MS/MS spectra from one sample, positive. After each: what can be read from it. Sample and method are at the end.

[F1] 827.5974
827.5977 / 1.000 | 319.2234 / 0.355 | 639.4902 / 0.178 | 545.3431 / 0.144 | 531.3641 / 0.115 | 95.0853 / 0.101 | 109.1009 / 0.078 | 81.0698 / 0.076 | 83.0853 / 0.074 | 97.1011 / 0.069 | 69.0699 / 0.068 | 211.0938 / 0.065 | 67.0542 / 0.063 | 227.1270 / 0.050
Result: Small ions: 109.1009 C8H13+, 97.1011 C7H13+, 95.0853 C7H11+, 83.0853 C6H11+, 81.0698 C6H9+, 69.0699 C5H9+, 67.0542 C5H7+. Retention 10.9 min.

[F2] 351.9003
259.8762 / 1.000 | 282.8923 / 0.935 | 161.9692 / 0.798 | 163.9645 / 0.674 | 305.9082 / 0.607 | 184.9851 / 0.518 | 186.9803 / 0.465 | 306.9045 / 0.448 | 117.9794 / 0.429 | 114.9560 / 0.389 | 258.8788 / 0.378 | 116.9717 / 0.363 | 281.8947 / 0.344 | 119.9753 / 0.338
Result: Likely inorganic or metal-containing ion. Retention 12.1 min.

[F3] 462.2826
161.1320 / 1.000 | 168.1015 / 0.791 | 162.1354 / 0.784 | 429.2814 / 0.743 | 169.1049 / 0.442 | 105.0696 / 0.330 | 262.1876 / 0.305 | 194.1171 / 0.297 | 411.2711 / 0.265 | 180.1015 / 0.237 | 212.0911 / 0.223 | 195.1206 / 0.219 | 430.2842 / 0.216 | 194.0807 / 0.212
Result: Small ions: 161.1320 C12H17+, 105.0696 C8H9+. Retention 8.6 min.

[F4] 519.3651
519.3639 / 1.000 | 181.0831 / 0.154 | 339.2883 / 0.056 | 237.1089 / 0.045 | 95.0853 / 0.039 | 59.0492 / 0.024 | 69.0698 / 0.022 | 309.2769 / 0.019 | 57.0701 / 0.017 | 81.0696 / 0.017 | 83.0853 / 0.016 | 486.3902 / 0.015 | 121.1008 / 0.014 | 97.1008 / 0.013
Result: Small ions: 97.1008 C7H13+, 95.0853 C7H11+, 83.0853 C6H11+, 81.0696 C6H9+, 69.0698 C5H9+, 59.0492 C3H7O+, 57.0701 C4H9+. Retention 9.1 min.

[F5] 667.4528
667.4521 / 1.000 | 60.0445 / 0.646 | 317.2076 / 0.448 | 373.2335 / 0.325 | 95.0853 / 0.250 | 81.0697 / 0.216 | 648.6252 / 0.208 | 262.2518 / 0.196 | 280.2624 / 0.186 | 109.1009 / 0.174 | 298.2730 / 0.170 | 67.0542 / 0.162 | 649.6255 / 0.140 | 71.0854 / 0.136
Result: Small ions: 109.1009 C8H13+, 95.0853 C7H11+, 81.0697 C6H9+, 71.0854 C5H11+, 67.0542 C5H7+, 60.0445 C2H6NO+. Retention 9.3 min.

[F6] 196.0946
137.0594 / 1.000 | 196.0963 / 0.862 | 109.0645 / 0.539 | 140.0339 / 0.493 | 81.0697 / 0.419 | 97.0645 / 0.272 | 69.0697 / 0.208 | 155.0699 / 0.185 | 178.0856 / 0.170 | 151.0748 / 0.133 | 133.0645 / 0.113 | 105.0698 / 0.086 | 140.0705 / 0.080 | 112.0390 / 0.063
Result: Ion C10H14NO3+, likely [M+H]+ of C10H13NO3; structure open. Retention 8.3 min.
Peaks: 69.0697: C5H9+; 81.0697: C6H9+; 97.0645: C6H9O+; 105.0698: C8H9+; 109.0645: C7H9O+; 112.0390: C5H6NO2+; 133.0645: C9H9O+; 137.0594: C8H9O2+; 140.0339: C6H6NO3+; 140.0705: C7H10NO2+; 151.0748: C9H11O2+; 155.0699: C8H11O3+; 178.0856: C10H12NO2+; 196.0963: precursor

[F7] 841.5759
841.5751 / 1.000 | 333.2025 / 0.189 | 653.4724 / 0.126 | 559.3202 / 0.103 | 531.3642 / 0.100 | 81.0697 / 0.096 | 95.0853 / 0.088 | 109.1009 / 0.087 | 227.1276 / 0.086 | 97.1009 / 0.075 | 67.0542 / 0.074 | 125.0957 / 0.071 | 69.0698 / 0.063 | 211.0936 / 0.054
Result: Small ions: 125.0957 C8H13O+, 109.1009 C8H13+, 97.1009 C7H13+, 95.0853 C7H11+, 81.0697 C6H9+, 69.0698 C5H9+, 67.0542 C5H7+. Retention 10.1 min.

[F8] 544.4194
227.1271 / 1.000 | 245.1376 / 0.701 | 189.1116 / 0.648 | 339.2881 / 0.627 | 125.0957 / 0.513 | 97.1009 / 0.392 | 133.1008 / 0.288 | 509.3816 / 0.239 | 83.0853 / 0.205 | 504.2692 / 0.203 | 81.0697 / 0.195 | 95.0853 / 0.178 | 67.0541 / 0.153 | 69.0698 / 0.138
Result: Ion formula probably C30H58NO7+. Retention 8.7 min.
Peaks: 67.0541: C5H7+; 69.0698: C5H9+; 81.0697: C6H9+; 83.0853: C6H11+; 95.0853: C7H11+; 97.1009: C7H13+; 125.0957: C8H13O+; 133.1008: C10H13+; 189.1116: C9H17O4+; 227.1271: C12H19O4+; 245.1376: C12H21O5+; 339.2881: C21H39O3+; 509.3816: C30H53O6+

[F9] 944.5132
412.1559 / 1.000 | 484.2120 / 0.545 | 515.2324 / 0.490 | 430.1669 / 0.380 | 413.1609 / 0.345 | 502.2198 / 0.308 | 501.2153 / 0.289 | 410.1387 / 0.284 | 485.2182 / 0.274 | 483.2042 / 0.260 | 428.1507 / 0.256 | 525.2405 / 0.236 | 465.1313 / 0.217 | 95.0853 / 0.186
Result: Small ions: 95.0853 C7H11+. Retention 10.8 min.

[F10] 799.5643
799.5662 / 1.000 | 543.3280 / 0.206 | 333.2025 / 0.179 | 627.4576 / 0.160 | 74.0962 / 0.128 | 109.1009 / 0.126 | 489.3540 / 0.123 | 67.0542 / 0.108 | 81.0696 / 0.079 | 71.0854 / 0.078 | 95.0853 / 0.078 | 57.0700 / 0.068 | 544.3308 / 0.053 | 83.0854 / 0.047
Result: Small ions: 109.1009 C8H13+, 95.0853 C7H11+, 83.0854 C6H11+, 81.0696 C6H9+, 74.0962 C4H12N+, 71.0854 C5H11+, 67.0542 C5H7+, 57.0700 C4H9+. Retention 10.5 min.

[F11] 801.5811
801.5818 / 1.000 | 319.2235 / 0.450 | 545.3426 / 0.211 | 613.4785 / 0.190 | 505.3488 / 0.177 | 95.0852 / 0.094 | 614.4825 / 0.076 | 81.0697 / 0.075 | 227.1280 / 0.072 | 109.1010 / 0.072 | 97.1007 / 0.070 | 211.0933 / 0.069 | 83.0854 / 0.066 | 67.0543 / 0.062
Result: Ion formula probably C46H82NaO9+. Retention 10.8 min.
Peaks: 67.0543: C5H7+; 81.0697: C6H9+; 83.0854: C6H11+; 95.0852: C7H11+; 97.1007: C7H13+; 109.1010: C8H13+; 211.0933: C9H16NaO4+; 227.1280: C12H19O4+; 319.2235: C18H32NaO3+; 505.3488: C28H50NaO6+; 545.3426: C30H50NaO7+; 613.4785: C37H66NaO5+; 801.5818: precursor

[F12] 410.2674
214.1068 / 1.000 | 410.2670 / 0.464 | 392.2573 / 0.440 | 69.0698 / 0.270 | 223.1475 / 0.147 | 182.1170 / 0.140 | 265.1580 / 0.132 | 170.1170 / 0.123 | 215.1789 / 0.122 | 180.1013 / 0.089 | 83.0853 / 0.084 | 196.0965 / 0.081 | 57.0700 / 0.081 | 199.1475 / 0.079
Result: Ion formula probably C26H36NO3+. This ion alone may not settle the call. Retention 9.5 min.
Peaks: 57.0700: C4H9+; 69.0698: C5H9+; 83.0853: C6H11+; 170.1170: C9H16NO2+; 180.1013: C10H14NO2+; 182.1170: C10H16NO2+; 196.0965: C10H14NO3+; 199.1475: C15H19+; 215.1789: C16H23+; 223.1475: C17H19+; 265.1580: C19H21O+; 392.2573: C26H34NO2+; 410.2670: precursor

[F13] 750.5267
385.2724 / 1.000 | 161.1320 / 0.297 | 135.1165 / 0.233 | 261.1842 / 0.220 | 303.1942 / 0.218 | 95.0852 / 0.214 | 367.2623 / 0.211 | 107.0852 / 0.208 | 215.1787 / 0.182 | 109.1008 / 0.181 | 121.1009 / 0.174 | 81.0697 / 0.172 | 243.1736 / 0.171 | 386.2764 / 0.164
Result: Small ions: 161.1320 C12H17+, 135.1165 C10H15+, 109.1008 C8H13+, 107.0852 C8H11+, 95.0852 C7H11+, 81.0697 C6H9+. Candidate ion formulas, none certain: C46H72NO7+ 0.16. Retention 8.8 min.

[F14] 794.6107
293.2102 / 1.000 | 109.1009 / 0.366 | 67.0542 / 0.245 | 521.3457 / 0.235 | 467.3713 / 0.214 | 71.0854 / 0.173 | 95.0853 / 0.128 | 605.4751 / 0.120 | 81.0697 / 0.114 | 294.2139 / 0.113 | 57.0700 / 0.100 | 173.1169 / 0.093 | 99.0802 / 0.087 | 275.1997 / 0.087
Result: Small ions: 173.1169 C9H17O3+, 109.1009 C8H13+, 99.0802 C6H11O+, 95.0853 C7H11+, 81.0697 C6H9+, 71.0854 C5H11+, 67.0542 C5H7+, 57.0700 C4H9+. Retention 10.5 min.

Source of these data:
Organism: Alternaria
Mass spectrometer: Q Exactive
Study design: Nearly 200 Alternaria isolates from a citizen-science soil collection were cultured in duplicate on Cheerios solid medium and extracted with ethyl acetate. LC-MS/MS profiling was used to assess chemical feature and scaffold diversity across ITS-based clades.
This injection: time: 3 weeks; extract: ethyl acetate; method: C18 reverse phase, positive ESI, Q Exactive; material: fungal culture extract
Study: Chemical and Genetic Fungal Diversity
Keywords: LCMS, ALTERNARIA
